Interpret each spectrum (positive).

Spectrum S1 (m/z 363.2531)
Masse 159.1168, Int. 42 (C12H15+) | Masse 217.0862, Int. 125 | Masse 227.1067, Int. 84 | Masse 237.1638, Int. 305 | Masse 253.1952, Int. 47 (C19H25+) | Masse 283.1689, Int. 999 (C19H23O2+ (loss of C3H12O2)) | Masse 327.2313, Int. 62 (C22H31O2+ (loss of 2 H2O)) | Masse 329.1745, Int. 385 | Masse 345.1704, Int. 143 | Masse 345.2412, Int. 102 (C22H33O3+ (loss of H2O))
Likely formula C22H34O4 ([M+H]+, ion C22H35O4+). RT 4.0 min.

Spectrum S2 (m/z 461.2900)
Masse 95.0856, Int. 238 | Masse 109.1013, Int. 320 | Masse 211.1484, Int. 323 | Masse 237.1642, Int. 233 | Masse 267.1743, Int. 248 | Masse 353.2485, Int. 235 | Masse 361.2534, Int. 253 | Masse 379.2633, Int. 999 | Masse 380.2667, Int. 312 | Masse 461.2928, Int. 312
Low-mass fragments fit 109.1013 C8H13+, 95.0856 C7H11+. Formula: undetermined. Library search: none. RT 4.0 min.

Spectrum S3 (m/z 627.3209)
Masse 126.0914, Int. 173 (C7H12NO+) | Masse 150.0914, Int. 999 (C9H12NO+) | Masse 166.0687, Int. 248 (C9H12NS+) | Masse 168.0479, Int. 193 (C8H10NOS+) | Masse 168.1019, Int. 221 (C9H14NO2+) | Masse 210.0584, Int. 241 (C10H12NO2S+) | Masse 233.1650, Int. 138 (C14H21N2O+) | Masse 275.1752, Int. 786 (C16H23N2O2+) | Masse 293.1855, Int. 336 (C16H25N2O3+) | Masse 335.1421, Int. 214
Tentative composition C33H47N4O6S+. RT 4.0 min.

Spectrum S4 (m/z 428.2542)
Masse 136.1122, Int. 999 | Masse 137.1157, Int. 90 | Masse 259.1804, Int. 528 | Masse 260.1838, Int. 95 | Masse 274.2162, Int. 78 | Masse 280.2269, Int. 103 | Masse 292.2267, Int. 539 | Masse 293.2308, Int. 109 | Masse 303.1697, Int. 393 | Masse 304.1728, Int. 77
Low-mass fragments fit 136.1122 C9H14N+. Ranked ion formulas (unconfirmed): C24H34N3O4+ (85% of fragment height). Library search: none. RT 4.0 min.

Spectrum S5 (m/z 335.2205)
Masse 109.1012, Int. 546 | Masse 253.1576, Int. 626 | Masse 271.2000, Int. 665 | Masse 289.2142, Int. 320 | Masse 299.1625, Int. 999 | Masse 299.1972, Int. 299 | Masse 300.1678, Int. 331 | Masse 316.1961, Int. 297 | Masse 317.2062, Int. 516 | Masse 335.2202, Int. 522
Tentative composition C20H31O4+. RT 4.0 min.

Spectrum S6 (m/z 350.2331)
Masse 175.1118, Int. 51 (C12H15O+) | Masse 195.1169, Int. 104 | Masse 251.1794, Int. 366 (C19H23+ (loss of CH9NO4)) | Masse 252.1827, Int. 86 | Masse 269.1898, Int. 999 (C19H25O+ (loss of CH7NO3)) | Masse 270.1931, Int. 209 | Masse 297.1844, Int. 122 (C20H25O2+ (loss of 2 H2O + NH3)) | Masse 305.2104, Int. 134 (C19H29O3+ (loss of CH3NO)) | Masse 315.1953, Int. 726 (C20H27O3+ (loss of H2O + NH3)) | Masse 316.1987, Int. 180
[M+NH4]+ of C20H28O4; a weak lead is CC(C)(O)c1ccc2c(c1)C(O)CC1C(C)(C(=O)O)CCCC21C or something close to it. RT 4.0 min.
Ranked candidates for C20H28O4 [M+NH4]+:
CC(C)(O)c1ccc2c(c1)C(O)CC1C(C)(C(=O)O)CCCC21C, p=28%
CC(CO)c1ccc2c(c1)C(O)CC1C(C)(C(=O)O)CCCC21C, p=12%
1beta,7beta-Dihydroxydehydroabietic acid, CC(C)c1ccc2c(c1)C(O)CC1C(C)(C(=O)O)CCC(O)C21C, p=5%
CC(C)(O)c1ccc2c(c1)CCC1C(C)(C(=O)O)CCC(O)C21C, p=3%
CC(O)(CO)c1ccc2c(c1)CCC1C(C)(C(=O)O)CCCC21C, p=3%
other, p=49%

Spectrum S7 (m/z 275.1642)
Masse 97.0649, Int. 63 (C6H9O+) | Masse 107.0492, Int. 130 (C7H7O+) | Masse 109.1012, Int. 75 (C8H13+) | Masse 133.0648, Int. 94 (C9H9O+) | Masse 147.0805, Int. 359 (C10H11O+) | Masse 159.0806, Int. 99 (C11H11O+) | Masse 173.0962, Int. 149 (C12H13O+) | Masse 229.1588, Int. 276 (C16H21O+ (loss of CH2O2)) | Masse 230.1621, Int. 55 | Masse 275.1640, Int. 999 (C17H23O3+ (precursor))
Tentatively Podocarpic acid, CC1(C(=O)O)CCCC2(C)c3cc(O)ccc3CCC12 (C17H22O3, [M+H]+). Class: Prenol lipids. RT 4.0 min.
Ranked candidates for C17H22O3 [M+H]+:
Podocarpic acid, CC1(C(=O)O)CCCC2(C)c3cc(O)ccc3CCC12, p=62%
13-Hydroxy-8,11,13-podocarpatrien-18-oic acid, CC1(C(=O)O)CCCC2(C)c3ccc(O)cc3CCC12, p=9%
CC12CCC(=O)C=C1CCC1C2=CCCC1(C)C(=O)O, p=7%
other, p=22%

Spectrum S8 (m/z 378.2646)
Masse 95.0857, Int. 84 (C7H11+) | Masse 195.1169, Int. 107 (C15H15+) | Masse 251.1794, Int. 378 (C19H23+) | Masse 252.1831, Int. 80 | Masse 269.1898, Int. 999 (C19H25O+) | Masse 270.1932, Int. 255 | Masse 297.1834, Int. 97 (C20H25O2+ (loss of C2H11NO2)) | Masse 315.1954, Int. 824 (C20H27O3+ (loss of C2H9NO)) | Masse 316.1988, Int. 222 | Masse 337.1772, Int. 144
Likely formula C22H32O4 ([M+NH4]+, ion C22H36NO4+). Class: Prenol lipids. RT 4.0 min.

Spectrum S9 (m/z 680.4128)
Masse 251.1794, Int. 189 (C19H23+) | Masse 269.1898, Int. 622 (C19H25O+) | Masse 270.1932, Int. 103 | Masse 297.1844, Int. 77 (C20H25O2+) | Masse 313.1790, Int. 86 (C20H25O3+) | Masse 315.1954, Int. 999 (C20H27O3+) | Masse 316.1989, Int. 191 | Masse 331.1902, Int. 299 (C20H27O4+) | Masse 332.1927, Int. 77 | Masse 332.2228, Int. 105 (C20H30NO3+)
Tentative composition C40H58NO8+. RT 4.0 min.

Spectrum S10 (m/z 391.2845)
Masse 105.0699, Int. 224 (C8H9+) | Masse 133.1012, Int. 218 (C10H13+) | Masse 145.1012, Int. 167 (C11H13+) | Masse 147.1168, Int. 170 (C11H15+) | Masse 159.1169, Int. 550 (C12H15+) | Masse 161.1326, Int. 168 (C12H17+) | Masse 337.2522, Int. 223 (C24H33O+ (loss of 3 H2O)) | Masse 355.2634, Int. 999 (C24H35O2+ (loss of 2 H2O)) | Masse 356.2666, Int. 299 | Masse 373.2738, Int. 463 (C24H37O3+ (loss of H2O))
[M+H-H2O]+ of C24H40O5; probably cholic acid, CC(CCC(=O)O)C1CCC2C3C(O)CC4CC(O)CCC4(C)C3CC(O)C12C or a near isomer. Class: Steroids and steroid derivatives. RT 4.0 min.
Ranked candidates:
cholic acid, CC(CCC(=O)O)C1CCC2C3C(O)CC4CC(O)CCC4(C)C3CC(O)C12C as [M+H-H2O]+, p=35%
CC(CCC(=O)O)C1CCC2C3CCC4CC(O)CCC4(C)C34OC4CC12C as [M+H]+, p=4%
3beta-Hydroxy-11-oxo-5beta-cholan-24-oic Acid, CC(CCC(=O)O)C1CCC2C3CCC4CC(O)CCC4(C)C3C(=O)CC12C as [M+H]+, p=4%
CC(CCC(=O)O)C1CCC2C3C(O)CC4CC(O)CCC4(C)C3C(O)CC12C as [M+H-H2O]+, p=4%
3alpha,12alpha,15alpha-Trihydroxy-5beta-cholan-24-oic Acid, CC(CCC(=O)O)C1CC(O)C2C3CCC4CC(O)CCC4(C)C3CC(O)C12C as [M+H-H2O]+, p=4%
other, p=49%

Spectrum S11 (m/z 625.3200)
Masse 180.1020, Int. 999 (C10H14NO2+) | Masse 181.1058, Int. 97 | Masse 192.1015, Int. 142 (C11H14NO2+) | Masse 210.1126, Int. 154 (C11H16NO3+) | Masse 305.1859, Int. 91 (C17H25N2O3+) | Masse 315.1354, Int. 99 (C17H19N2O4+) | Masse 333.1259, Int. 265 | Masse 333.1801, Int. 124 (C18H25N2O4+) | Masse 464.2188, Int. 91 (C26H30N3O5+) | Masse 482.2283, Int. 83 (C26H32N3O6+)
Likely formula C33H44N4O8 ([M+H]+, ion C33H45N4O8+). A better scan would help confirm this. RT 4.1 min.

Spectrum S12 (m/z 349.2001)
Masse 85.0649, Int. 322 (C5H9O+) | Masse 211.1483, Int. 278 (C16H19+) | Masse 257.1897, Int. 296 (C18H25O+ (loss of C2H4O4)) | Masse 285.1845, Int. 445 (C19H25O2+ (loss of CH2O2 + H2O)) | Masse 295.2043, Int. 248 | Masse 303.1950, Int. 376 (C19H27O3+ (loss of CH2O2)) | Masse 313.2150, Int. 999 | Masse 314.2189, Int. 250 | Masse 331.1901, Int. 528 (C20H27O4+ (loss of H2O)) | Masse 349.2003, Int. 723 (C20H29O5+ (precursor))
Composition C20H29O5+; not identified further. RT 4.1 min.

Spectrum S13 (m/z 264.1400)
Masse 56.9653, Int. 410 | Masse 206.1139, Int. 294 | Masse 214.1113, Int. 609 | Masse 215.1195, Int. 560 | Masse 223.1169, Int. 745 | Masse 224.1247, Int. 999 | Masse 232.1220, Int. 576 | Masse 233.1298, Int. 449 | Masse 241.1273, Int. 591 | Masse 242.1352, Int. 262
Formula: undetermined. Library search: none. RT 4.1 min.

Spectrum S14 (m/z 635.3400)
Masse 148.0734, Int. 335 (C7H11NNaO+) | Masse 180.1021, Int. 106 (C10H14NO2+) | Masse 190.0837, Int. 106 (C9H13NNaO2+) | Masse 202.0838, Int. 999 (C10H13NNaO2+) | Masse 313.1511, Int. 159 | Masse 315.1672, Int. 681 | Masse 316.1710, Int. 122 | Masse 327.1675, Int. 346 | Masse 480.2475, Int. 84 | Masse 617.3289, Int. 94 (C33H46N4NaO6+ (loss of H2O))
Tentative composition C33H48N4NaO7+. RT 4.1 min.

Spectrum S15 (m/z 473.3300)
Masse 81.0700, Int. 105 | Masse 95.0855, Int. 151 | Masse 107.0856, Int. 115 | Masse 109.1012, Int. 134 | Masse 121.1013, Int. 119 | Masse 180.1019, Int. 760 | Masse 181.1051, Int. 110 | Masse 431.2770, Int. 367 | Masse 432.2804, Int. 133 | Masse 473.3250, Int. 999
Low-mass fragments fit 121.1013 C9H13+, 109.1012 C8H13+, 107.0856 C8H11+, 95.0855 C7H11+, 81.0700 C6H9+. Formula: undetermined. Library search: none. RT 4.1 min.

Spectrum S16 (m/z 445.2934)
Masse 93.0699, Int. 511 (C7H9+) | Masse 95.0855, Int. 558 (C7H11+) | Masse 107.0855, Int. 472 (C8H11+) | Masse 109.1013, Int. 641 (C8H13+) | Masse 159.1169, Int. 575 (C12H15+) | Masse 280.2629, Int. 492 | Masse 283.1689, Int. 452 (C19H23O2+) | Masse 391.2621, Int. 504 (C27H35O2+ (loss of 3 H2O)) | Masse 409.2709, Int. 676 | Masse 427.2806, Int. 999
Tentative composition C27H41O5+. A better scan would help confirm this. RT 4.1 min.

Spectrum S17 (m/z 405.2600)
Masse 81.0701, Int. 151 (C6H9+) | Masse 95.0855, Int. 181 (C7H11+) | Masse 149.0961, Int. 309 (C10H13O+) | Masse 159.1167, Int. 169 (C12H15+) | Masse 333.2214, Int. 238 | Masse 351.2324, Int. 471 | Masse 369.2424, Int. 562 | Masse 370.2454, Int. 156 | Masse 387.2528, Int. 250 (C22H36NaO4+ (loss of H2O)) | Masse 405.2619, Int. 999 (C22H38NaO5+ (precursor))
Tentative composition C22H38NaO5+. A better scan would help confirm this. RT 4.1 min.

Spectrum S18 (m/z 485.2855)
Masse 81.0701, Int. 58 (C6H9+) | Masse 95.0857, Int. 59 (C7H11+) | Masse 107.0856, Int. 64 (C8H11+) | Masse 109.1012, Int. 57 (C8H13+) | Masse 395.2945, Int. 65 | Masse 413.3051, Int. 115 | Masse 431.3160, Int. 90 | Masse 467.2750, Int. 201 (C27H40NaO5+ (loss of H2O)) | Masse 468.2783, Int. 79 | Masse 485.2856, Int. 999 (C27H42NaO6+ (precursor))
Likely formula C27H42O6 ([M+Na]+, ion C27H42NaO6+). A better scan would help confirm this. RT 4.1 min.

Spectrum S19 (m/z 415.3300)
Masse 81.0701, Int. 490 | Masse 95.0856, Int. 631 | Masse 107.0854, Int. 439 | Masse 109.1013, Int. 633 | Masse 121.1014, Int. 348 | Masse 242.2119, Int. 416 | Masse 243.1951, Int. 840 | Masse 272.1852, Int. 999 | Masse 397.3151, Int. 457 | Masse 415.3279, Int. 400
Low-mass fragments fit 121.1014 C9H13+, 109.1013 C8H13+, 107.0854 C8H11+, 95.0856 C7H11+, 81.0701 C6H9+. Formula: undetermined. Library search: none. RT 4.1 min.

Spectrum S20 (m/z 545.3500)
Masse 67.0548, Int. 83 (C5H7+) | Masse 81.0701, Int. 125 (C6H9+) | Masse 95.0854, Int. 144 (C7H11+) | Masse 107.0854, Int. 100 (C8H11+) | Masse 121.1010, Int. 93 (C9H13+) | Masse 137.0595, Int. 127 (C8H9O2+) | Masse 147.1170, Int. 87 (C11H15+) | Masse 180.1023, Int. 228 | Masse 527.3359, Int. 98 (C32H47O6+ (loss of H2O)) | Masse 545.3492, Int. 999 (C32H49O7+ (precursor))
Tentative composition C32H49O7+. A better scan would help confirm this. RT 4.1 min.

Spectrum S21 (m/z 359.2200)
Masse 81.0701, Int. 122 (C6H9+) | Masse 95.0855, Int. 136 (C7H11+) | Masse 104.0706, Int. 182 | Masse 299.2004, Int. 177 (C20H27O2+ (loss of H5NaO2)) | Masse 317.1789, Int. 114 | Masse 335.1889, Int. 176 | Masse 340.1971, Int. 120 | Masse 340.2849, Int. 244 | Masse 341.2841, Int. 104 | Masse 359.2204, Int. 999 (C20H32NaO4+ (precursor))
Likely formula C20H32O4 ([M+Na]+, ion C20H32NaO4+). RT 4.1 min.

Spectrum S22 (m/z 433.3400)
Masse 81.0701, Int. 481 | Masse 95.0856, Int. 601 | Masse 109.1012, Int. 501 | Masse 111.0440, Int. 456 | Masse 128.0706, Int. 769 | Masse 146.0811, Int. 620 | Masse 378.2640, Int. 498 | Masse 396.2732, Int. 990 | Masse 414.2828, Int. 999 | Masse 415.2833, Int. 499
Low-mass fragments fit 146.0811 C6H12NO3+, 109.1012 C8H13+, 95.0856 C7H11+, 81.0701 C6H9+. Formula: undetermined. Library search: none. RT 4.1 min.

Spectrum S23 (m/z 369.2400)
Masse 81.0701, Int. 188 (C6H9+) | Masse 95.0856, Int. 164 (C7H11+) | Masse 153.0910, Int. 204 (C9H13O2+) | Masse 259.1693, Int. 201 (C17H23O2+) | Masse 269.1898, Int. 227 (C19H25O+) | Masse 287.2001, Int. 350 | Masse 315.1948, Int. 177 | Masse 333.2052, Int. 170 | Masse 351.2340, Int. 169 | Masse 369.2426, Int. 999 (C22H34NaO3+ (precursor))
Tentative composition C22H34NaO3+. RT 4.2 min.

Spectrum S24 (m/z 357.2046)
Masse 81.0700, Int. 160 (C6H9+) | Masse 95.0856, Int. 122 (C7H11+) | Masse 107.0854, Int. 140 (C8H11+) | Masse 147.1171, Int. 120 (C11H15+) | Masse 317.1782, Int. 242 | Masse 335.1889, Int. 436 | Masse 339.1935, Int. 767 (C20H28NaO3+ (loss of H2O)) | Masse 340.1980, Int. 161 | Masse 340.2854, Int. 203 | Masse 357.2038, Int. 999 (C20H30NaO4+ (precursor))
Likely formula C20H30O4 ([M+Na]+, ion C20H30NaO4+). RT 4.2 min.

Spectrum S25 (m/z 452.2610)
Masse 81.0701, Int. 151 (C6H9+) | Masse 95.0856, Int. 150 (C7H11+) | Masse 107.0856, Int. 115 (C8H11+) | Masse 109.1012, Int. 188 (C8H13+) | Masse 145.1012, Int. 106 (C11H13+) | Masse 159.1171, Int. 106 (C12H15+) | Masse 352.2461, Int. 718 (C18H35NNaO4+) | Masse 353.2493, Int. 157 | Masse 410.2384, Int. 131 | Masse 452.2619, Int. 999 (C22H39NNaO7+ (precursor))
Tentative composition C22H39NNaO7+. Another ion of the same compound would help confirm this. RT 4.2 min.

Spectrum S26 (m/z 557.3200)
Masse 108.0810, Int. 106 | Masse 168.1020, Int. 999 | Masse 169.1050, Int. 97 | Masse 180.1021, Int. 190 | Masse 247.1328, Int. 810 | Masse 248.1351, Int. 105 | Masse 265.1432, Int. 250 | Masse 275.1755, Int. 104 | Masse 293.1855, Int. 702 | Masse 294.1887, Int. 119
Low-mass fragments fit 108.0810 C7H10N+. Formula: undetermined. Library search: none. RT 4.2 min.

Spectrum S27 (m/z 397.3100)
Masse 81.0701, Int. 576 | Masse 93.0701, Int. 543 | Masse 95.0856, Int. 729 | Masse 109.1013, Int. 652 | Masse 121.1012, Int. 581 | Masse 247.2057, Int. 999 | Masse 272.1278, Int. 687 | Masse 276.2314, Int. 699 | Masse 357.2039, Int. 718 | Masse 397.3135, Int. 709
Low-mass fragments fit 121.1012 C9H13+, 109.1013 C8H13+, 95.0856 C7H11+, 93.0701 C7H9+, 81.0701 C6H9+. Formula: undetermined. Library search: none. RT 4.2 min.

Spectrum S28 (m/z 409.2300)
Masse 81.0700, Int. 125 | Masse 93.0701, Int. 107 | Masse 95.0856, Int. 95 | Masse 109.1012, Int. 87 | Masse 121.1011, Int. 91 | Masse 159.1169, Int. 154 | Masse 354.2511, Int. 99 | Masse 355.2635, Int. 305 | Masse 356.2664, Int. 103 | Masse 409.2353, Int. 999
Low-mass fragments fit 159.1169 C12H15+, 121.1011 C9H13+, 109.1012 C8H13+, 95.0856 C7H11+, 93.0701 C7H9+, 81.0700 C6H9+. Formula: undetermined. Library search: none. RT 4.2 min.

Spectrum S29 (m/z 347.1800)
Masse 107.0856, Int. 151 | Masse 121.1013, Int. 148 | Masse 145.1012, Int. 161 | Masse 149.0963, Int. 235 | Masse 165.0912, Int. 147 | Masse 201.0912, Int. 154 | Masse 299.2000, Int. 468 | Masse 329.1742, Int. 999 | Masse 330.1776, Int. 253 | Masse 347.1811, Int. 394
Low-mass fragments fit 145.1012 C11H13+, 121.1013 C9H13+, 107.0856 C8H11+. Formula: undetermined. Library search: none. RT 4.2 min.

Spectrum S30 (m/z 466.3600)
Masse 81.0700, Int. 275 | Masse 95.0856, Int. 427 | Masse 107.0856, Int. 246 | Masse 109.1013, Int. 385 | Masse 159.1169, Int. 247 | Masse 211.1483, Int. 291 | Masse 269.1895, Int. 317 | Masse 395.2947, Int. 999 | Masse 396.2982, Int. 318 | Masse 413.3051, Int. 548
Low-mass fragments fit 159.1169 C12H15+, 109.1013 C8H13+, 107.0856 C8H11+, 95.0856 C7H11+, 81.0700 C6H9+. Formula: undetermined. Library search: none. RT 4.2 min.

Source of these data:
Organism: Rattus norvegicus
Mass spectrometer: Q Exactive
Sample: material: feces
Project: ONR RatStudy
MassIVE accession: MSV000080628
